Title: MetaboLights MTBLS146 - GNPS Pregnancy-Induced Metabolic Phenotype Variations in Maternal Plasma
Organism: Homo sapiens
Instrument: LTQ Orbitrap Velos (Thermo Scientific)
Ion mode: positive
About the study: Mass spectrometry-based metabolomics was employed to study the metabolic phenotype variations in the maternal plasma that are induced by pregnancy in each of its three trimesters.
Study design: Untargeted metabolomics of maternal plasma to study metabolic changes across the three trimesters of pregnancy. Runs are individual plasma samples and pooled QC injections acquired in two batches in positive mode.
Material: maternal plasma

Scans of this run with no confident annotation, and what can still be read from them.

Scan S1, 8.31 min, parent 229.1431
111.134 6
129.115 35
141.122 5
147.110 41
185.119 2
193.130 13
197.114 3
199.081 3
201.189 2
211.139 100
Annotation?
Composition C12H21O4+; not identified further. A better scan would help confirm this. Much of the strong signal is not assigned to this ion.

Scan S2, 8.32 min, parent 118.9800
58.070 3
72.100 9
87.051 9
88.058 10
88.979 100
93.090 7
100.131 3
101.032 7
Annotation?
Likely inorganic or metal-containing ion. A better scan would help confirm this.

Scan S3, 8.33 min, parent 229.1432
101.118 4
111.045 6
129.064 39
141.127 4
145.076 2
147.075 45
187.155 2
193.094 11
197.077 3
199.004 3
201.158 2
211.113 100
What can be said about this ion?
Best ion formula, uncertain: C12H21O4+. A better scan would help confirm this. Much of the strong signal is not assigned to this ion.

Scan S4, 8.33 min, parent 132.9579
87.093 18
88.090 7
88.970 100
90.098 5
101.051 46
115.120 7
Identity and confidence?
Likely inorganic or metal-containing ion. A better scan would help confirm this.

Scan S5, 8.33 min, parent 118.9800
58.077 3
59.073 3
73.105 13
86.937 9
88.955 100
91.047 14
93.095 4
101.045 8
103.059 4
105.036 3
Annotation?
Likely inorganic or metal-containing ion. A better scan would help confirm this.

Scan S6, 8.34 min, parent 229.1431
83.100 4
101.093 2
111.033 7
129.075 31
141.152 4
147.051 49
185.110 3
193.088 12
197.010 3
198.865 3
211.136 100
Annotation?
Best ion formula, uncertain: C12H21O4+. A better scan would help confirm this.

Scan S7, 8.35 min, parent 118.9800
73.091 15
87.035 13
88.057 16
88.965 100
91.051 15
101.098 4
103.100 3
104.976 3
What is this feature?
Likely inorganic or metal-containing ion.

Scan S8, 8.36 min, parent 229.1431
83.102 5
101.104 2
111.113 7
129.022 38
141.065 4
147.040 48
185.106 2
193.089 12
197.067 3
199.071 3
211.131 100 C12H19O3+ loss of H2O
Which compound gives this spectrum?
Ion C12H21O4+, likely [M+H]+ of C12H20O4; structure open. A better scan would help confirm this.

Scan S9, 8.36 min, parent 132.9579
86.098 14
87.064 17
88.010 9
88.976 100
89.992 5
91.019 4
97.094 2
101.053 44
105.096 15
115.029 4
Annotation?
Likely inorganic or metal-containing ion. A better scan would help confirm this.

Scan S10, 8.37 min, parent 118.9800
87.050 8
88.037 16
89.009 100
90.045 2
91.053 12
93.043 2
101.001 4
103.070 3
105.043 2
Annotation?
Likely inorganic or metal-containing ion. A better scan would help confirm this.

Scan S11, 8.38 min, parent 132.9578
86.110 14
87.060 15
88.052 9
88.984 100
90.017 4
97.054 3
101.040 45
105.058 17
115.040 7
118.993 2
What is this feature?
Likely inorganic or metal-containing ion. A better scan would help confirm this.

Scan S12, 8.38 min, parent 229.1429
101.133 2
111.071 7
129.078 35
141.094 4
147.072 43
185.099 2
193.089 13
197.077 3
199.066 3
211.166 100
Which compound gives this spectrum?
Best ion formula, uncertain: C12H21O4+. A better scan would help confirm this. Much of the strong signal is not assigned to this ion.

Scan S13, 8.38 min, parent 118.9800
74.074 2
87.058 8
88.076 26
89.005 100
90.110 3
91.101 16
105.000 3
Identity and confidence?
Likely inorganic or metal-containing ion. A better scan would help confirm this.

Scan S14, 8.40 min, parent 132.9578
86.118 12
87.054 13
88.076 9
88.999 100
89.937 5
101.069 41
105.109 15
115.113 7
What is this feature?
Likely inorganic or metal-containing ion. A better scan would help confirm this.

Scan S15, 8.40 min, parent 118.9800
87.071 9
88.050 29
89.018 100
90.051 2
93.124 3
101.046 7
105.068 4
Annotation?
Likely inorganic or metal-containing ion. A better scan would help confirm this.

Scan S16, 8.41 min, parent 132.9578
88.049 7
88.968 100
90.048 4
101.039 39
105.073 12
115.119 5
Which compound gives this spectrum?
Likely inorganic or metal-containing ion. A better scan would help confirm this.

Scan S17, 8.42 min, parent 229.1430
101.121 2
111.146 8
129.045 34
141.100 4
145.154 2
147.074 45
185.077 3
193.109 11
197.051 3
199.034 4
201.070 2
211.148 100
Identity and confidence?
Best ion formula, uncertain: C12H21O4+. A better scan would help confirm this. Much of the strong signal is not assigned to this ion.

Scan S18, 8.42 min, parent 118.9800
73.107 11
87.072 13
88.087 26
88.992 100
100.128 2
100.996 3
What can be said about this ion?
Likely inorganic or metal-containing ion. A better scan would help confirm this.

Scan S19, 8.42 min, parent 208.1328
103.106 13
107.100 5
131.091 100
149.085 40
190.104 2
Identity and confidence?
Best ion formula, uncertain: C12H18NO2+. A better scan would help confirm this. Much of the strong signal is not assigned to this ion.

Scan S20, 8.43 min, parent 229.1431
101.114 3
111.066 6
129.012 34
141.070 4 C11H9+ loss of CH12O4
145.070 3
146.986 41
185.088 4
193.049 12
197.012 4
199.132 5 C11H19O3+ loss of CH2O
211.131 100 C12H19O3+ loss of H2O
Annotation?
Ion C12H21O4+, likely [M+H]+ of C12H20O4; structure open. A better scan would help confirm this.

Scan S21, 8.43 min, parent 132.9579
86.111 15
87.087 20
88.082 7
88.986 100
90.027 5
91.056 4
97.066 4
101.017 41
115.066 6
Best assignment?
Likely inorganic or metal-containing ion. A better scan would help confirm this.

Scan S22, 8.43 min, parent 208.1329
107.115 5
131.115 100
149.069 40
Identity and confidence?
Best ion formula, uncertain: C12H18NO2+. A better scan would help confirm this. Much of the strong signal is not assigned to this ion.

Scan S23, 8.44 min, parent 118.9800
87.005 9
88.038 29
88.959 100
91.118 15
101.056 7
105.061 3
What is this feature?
Likely inorganic or metal-containing ion. A better scan would help confirm this.

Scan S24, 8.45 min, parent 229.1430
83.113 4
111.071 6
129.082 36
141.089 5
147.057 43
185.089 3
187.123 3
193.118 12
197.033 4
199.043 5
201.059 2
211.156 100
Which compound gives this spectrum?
Best ion formula, uncertain: C12H21O4+. A better scan would help confirm this. Much of the strong signal is not assigned to this ion.

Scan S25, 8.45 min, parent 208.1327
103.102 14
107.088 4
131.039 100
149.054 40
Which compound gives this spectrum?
Best ion formula, uncertain: C12H18NO2+. A better scan would help confirm this. Much of the strong signal is not assigned to this ion.

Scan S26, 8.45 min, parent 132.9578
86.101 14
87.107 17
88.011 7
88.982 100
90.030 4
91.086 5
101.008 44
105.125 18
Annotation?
Likely inorganic or metal-containing ion. A better scan would help confirm this.

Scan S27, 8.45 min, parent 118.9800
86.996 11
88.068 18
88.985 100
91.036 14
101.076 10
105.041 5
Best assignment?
Likely inorganic or metal-containing ion. A better scan would help confirm this.

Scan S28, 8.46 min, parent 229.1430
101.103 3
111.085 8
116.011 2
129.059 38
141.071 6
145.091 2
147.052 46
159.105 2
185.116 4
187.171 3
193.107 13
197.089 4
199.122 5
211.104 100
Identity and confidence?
Best ion formula, uncertain: C12H21O4+. A better scan would help confirm this. Much of the strong signal is not assigned to this ion.

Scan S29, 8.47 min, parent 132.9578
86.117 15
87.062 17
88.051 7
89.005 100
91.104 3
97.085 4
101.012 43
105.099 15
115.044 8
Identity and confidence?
Likely inorganic or metal-containing ion. A better scan would help confirm this.
